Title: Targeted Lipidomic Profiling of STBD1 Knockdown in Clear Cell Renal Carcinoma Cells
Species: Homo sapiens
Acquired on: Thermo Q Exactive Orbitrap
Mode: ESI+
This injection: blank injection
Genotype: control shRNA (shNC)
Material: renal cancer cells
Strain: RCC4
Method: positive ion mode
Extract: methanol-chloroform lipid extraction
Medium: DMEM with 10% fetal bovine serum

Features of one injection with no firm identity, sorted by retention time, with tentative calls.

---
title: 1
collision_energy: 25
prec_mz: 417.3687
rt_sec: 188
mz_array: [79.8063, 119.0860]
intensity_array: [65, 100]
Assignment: Tentative composition C26H50NaO2+. This ion alone may not settle the call. Estimated probability 0.72.

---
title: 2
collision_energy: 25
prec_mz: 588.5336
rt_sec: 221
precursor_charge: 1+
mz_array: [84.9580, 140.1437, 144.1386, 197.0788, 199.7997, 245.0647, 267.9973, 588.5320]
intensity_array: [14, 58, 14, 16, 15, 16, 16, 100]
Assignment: Low-mass fragments fit 144.1386 C8H18NO+, 140.1437 C9H18N+. Formula candidates: C38H70NO3+, score 0.18. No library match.

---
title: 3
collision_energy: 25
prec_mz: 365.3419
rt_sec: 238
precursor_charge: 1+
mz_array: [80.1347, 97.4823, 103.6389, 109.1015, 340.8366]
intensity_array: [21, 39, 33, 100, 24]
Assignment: Tentative composition C24H45O2+. This ion alone may not settle the call. Much of the strong signal is not assigned to this ion.

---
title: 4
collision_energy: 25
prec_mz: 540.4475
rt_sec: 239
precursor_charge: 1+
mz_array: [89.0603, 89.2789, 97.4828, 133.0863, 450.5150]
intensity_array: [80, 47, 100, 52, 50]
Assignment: Tentative composition C28H62NO8+. Much of the strong signal is not assigned to this ion.

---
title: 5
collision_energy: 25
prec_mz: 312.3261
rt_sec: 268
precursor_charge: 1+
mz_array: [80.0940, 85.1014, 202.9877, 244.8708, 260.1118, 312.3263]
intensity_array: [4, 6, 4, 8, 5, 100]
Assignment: Tentative composition C20H42NO+.

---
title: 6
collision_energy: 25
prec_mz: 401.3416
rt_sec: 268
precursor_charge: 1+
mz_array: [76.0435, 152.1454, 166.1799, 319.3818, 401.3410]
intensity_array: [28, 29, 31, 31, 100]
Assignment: Tentative composition C27H45O2+. Much of the strong signal is not assigned to this ion.

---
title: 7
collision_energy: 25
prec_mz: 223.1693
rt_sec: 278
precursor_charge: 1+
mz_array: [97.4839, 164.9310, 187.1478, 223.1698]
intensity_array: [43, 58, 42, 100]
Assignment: Tentative composition C14H23O2+. A better scan would help confirm this.

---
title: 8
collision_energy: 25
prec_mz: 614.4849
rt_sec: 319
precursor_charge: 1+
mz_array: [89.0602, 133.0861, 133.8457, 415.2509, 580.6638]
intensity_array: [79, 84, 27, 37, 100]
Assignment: Tentative composition C31H68NO10+. A better scan would help confirm this.
